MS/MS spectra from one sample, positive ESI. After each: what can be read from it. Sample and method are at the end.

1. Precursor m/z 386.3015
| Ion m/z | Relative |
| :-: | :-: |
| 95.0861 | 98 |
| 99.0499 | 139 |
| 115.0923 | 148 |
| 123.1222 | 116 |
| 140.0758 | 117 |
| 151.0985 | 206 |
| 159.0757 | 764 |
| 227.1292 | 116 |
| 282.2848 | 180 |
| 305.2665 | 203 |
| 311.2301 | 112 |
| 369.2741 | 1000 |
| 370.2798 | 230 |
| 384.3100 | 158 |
C20H40N3O4+; most likely C20H39N3O4 as [M+H]+. No structure assigned. Retention time: 334 s.
Fragment ions: 369.2741 C20H37N2O4+ loss of NH3 | 311.2301 C17H31N2O3+ loss of C3H9NO | 227.1292 C12H19O4+ loss of C8H21N3 | 159.0757 C6H11N2O3+ | 95.0861 C7H11+

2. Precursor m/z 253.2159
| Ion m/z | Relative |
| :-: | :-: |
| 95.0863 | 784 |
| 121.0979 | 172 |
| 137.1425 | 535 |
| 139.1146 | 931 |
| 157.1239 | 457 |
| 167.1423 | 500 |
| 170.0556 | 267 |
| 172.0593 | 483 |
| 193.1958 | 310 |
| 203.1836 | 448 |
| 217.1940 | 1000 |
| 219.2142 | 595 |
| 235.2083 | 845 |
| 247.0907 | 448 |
C16H29O2+; most likely C16H28O2 as [M+H]+. No structure assigned. Retention time: 335 s.

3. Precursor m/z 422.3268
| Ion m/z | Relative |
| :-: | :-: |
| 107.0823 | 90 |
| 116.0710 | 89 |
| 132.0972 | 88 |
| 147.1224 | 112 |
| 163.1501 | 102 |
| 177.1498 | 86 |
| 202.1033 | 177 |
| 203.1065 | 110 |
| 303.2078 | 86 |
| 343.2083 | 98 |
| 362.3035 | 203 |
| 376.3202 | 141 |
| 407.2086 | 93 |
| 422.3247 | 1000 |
Ion formula probably C25H44NO4+. This scan alone may not settle the call. Retention time: 335 s.

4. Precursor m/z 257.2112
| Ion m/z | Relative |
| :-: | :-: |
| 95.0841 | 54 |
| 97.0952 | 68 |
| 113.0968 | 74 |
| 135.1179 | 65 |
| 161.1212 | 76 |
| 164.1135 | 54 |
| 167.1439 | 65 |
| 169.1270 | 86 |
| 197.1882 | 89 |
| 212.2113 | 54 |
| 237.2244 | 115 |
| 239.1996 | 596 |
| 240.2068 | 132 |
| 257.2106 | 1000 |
C15H29O3+; most likely C15H28O3 as [M+H]+. No structure assigned. Retention time: 336 s.
Fragment ions: 257.2106 C15H29O3+ (precursor) | 239.1996 C15H27O2+ loss of H2O | 197.1882 C13H25O+ loss of C2H4O2 | 167.1439 C11H19O+ loss of C4H10O2 | 135.1179 C10H15+ loss of C5H14O3 | 113.0968 C7H13O+ loss of C8H16O2 | 95.0841 C7H11+ loss of C8H18O3
Possible structures for C15H28O3 [M+H]+ (probability): 5-hydroxy-3-undecyloxolan-2-one, CCCCCCCCCCCC1CC(O)OC1=O: 0.14 | 6-hydroxy-7-nonyloxepan-2-one, CCCCCCCCCC1OC(=O)CCCC1O: 0.08 | 11-keto pentadecanoic acid, CCCCC(=O)CCCCCCCCCC(=O)O: 0.04 | not listed: 0.74

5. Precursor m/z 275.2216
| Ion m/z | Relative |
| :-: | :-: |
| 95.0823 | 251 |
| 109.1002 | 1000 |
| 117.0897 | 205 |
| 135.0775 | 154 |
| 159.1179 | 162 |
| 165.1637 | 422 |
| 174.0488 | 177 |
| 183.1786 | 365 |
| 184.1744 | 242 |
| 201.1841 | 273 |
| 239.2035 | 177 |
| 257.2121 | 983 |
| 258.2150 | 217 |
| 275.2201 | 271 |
Probably MG 12:0, C15H30O4, as [M+H]+. Retention time: 337 s.
Fragment ions: 275.2201 C15H31O4+ (precursor) | 257.2121 C15H29O3+ loss of H2O | 201.1841 C12H25O2+ loss of C3H6O2 | 165.1637 C12H21+ loss of C3H10O4 | 159.1179 C12H15+ loss of C3H16O4 | 117.0897 C6H13O2+ loss of C9H18O2 | 109.1002 C8H13+ loss of C7H18O4

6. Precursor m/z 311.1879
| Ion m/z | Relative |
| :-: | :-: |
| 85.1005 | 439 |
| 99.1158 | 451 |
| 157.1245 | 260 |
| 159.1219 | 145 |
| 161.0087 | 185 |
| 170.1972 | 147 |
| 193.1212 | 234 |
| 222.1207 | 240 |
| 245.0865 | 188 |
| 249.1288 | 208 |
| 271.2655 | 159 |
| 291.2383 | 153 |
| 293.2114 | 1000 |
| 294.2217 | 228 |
Ion formula probably C14H31O5S+. Some main peaks are unassigned, so the spectrum may be mixed. Retention time: 338 s.

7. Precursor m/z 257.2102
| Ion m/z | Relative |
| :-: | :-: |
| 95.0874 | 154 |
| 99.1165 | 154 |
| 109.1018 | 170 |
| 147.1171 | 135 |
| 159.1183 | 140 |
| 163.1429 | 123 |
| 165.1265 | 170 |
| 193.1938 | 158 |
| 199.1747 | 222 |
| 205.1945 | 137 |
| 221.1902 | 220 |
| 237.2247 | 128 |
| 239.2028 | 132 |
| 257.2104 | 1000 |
Ion formula probably C15H29O3+. Retention time: 338 s.

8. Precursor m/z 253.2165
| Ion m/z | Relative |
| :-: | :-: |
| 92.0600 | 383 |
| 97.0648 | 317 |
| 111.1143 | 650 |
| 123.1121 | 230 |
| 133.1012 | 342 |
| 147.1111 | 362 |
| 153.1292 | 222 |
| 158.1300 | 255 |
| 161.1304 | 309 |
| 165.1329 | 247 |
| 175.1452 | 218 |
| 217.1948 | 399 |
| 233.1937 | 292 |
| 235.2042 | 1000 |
Losses from the precursor: 2 H2O to 217.1948. No confident formula. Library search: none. Retention time: 338 s.

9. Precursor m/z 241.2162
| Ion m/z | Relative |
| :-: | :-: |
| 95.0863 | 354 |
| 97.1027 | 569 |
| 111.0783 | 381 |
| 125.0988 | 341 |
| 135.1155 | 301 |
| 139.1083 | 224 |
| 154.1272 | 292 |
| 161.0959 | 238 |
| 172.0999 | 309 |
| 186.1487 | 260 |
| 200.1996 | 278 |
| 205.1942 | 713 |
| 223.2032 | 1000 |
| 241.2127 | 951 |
Losses from the precursor: 2 H2O to 205.1942. Small ions: 95.0863 C7H11+. No confident formula. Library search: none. Retention time: 338 s.

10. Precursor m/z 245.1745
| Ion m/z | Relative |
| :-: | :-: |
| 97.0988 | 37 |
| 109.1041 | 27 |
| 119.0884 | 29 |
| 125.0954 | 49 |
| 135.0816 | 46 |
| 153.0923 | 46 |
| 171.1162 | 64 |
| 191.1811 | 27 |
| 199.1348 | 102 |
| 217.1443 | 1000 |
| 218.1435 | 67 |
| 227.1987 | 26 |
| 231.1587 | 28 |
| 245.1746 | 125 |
C13H25O4+; most likely C13H24O4 as [M+H]+. No structure assigned. Likely class: Fatty Acyls. This scan alone may not settle the call. Retention time: 339 s.
Fragment ions: 245.1746 C13H25O4+ (precursor) | 217.1443 C11H21O4+ loss of C2H4 | 125.0954 C8H13O+ loss of C5H12O3
Possible structures for C13H24O4 [M+H]+ (probability): Diethyl azelate, CCOC(=O)CCCCCCCC(=O)OCC: 0.11 | diethyl 2-hexylpropanedioate, CCCCCCC(C(=O)OCC)C(=O)OCC: 0.05 | not listed: 0.84

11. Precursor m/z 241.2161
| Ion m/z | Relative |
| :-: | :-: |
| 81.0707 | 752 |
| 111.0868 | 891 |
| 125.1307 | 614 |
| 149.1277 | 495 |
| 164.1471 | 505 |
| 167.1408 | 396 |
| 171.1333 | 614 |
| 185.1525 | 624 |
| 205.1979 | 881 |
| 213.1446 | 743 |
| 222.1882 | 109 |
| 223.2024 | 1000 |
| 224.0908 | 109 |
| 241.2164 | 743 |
C15H29O2+; most likely C15H28O2 as [M+H]+. No structure assigned. Retention time: 340 s.

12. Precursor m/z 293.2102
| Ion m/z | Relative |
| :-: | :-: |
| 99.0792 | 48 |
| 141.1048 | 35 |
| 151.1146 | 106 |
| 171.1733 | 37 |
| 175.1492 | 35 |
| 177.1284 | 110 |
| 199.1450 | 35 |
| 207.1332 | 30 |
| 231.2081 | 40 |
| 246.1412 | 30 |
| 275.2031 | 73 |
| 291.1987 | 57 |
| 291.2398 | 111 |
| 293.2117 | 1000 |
Ion formula probably C18H29O3+. This scan alone may not settle the call. Retention time: 340 s.

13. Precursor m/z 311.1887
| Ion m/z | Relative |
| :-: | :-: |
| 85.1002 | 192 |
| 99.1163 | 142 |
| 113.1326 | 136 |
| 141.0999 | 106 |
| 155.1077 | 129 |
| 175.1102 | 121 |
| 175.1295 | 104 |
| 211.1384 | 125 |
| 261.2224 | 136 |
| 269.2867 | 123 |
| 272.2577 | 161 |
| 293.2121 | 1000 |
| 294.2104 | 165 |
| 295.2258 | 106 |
Ion formula probably C14H31O5S+. Some main peaks are unassigned, so the spectrum may be mixed. Retention time: 341 s.

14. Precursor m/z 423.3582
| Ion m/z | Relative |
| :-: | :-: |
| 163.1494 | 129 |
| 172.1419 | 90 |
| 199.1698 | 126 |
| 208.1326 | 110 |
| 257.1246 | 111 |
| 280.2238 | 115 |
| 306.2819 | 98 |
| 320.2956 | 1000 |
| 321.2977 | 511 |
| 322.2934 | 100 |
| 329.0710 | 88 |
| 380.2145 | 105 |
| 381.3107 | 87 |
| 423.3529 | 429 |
Ion formula probably C25H47N2O3+. Retention time: 341 s.
Fragment ions: 423.3529 C25H47N2O3+ (precursor) | 381.3107 C22H41N2O3+ loss of C3H6 | 320.2956 C21H38NO+ loss of C4H9NO2 | 208.1326 C12H18NO2+ | 199.1698 C12H23O2+
Possible structures (probability): CCCCCCC(O)CC=CCCCCCCCC(=O)NCCC[N+](C)(C)CC(=O)[O-] as [M+H-H2O]+: 0.30 | CCCCCC=CCC=CCCCCCCCC(=O)NCCC[N+](C)(C)CC(=O)[O-] as [M+H]+: 0.16 | not listed: 0.54

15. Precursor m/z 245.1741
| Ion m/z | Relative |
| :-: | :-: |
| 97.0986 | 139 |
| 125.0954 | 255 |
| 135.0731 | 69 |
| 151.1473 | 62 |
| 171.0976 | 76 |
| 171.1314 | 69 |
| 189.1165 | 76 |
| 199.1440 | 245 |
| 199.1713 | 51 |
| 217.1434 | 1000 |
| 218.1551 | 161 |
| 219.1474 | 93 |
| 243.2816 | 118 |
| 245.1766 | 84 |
Tentatively Diethyl azelate, CCOC(=O)CCCCCCCC(=O)OCC (C13H24O4, [M+H]+). Likely class: Fatty Acyls. Retention time: 342 s.
Fragment ions: 245.1766 C13H25O4+ (precursor) | 217.1434 C11H21O4+ loss of C2H4 | 151.1473 C11H19+ loss of C2H6O4 | 125.0954 C8H13O+ loss of C5H12O3
Possible structures for C13H24O4 [M+H]+ (probability): Diethyl azelate, CCOC(=O)CCCCCCCC(=O)OCC: 0.56 | diethyl 2,2-dipropylpropanedioate, CCCC(CCC)(C(=O)OCC)C(=O)OCC: 0.13 | not listed: 0.31

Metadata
Source: Homo sapiens
Acquired on: maXis
Preparation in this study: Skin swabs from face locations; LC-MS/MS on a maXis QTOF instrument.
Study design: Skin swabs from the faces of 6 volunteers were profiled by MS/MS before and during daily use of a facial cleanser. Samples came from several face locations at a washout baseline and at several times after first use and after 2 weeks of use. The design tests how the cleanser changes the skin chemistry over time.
Treatment: Colgate facial cleanser
Material: facial skin swab
Time: day 14, 88 hours after use
Dataset: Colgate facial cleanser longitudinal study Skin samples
Keywords: Facial cleanser, skin, temporal
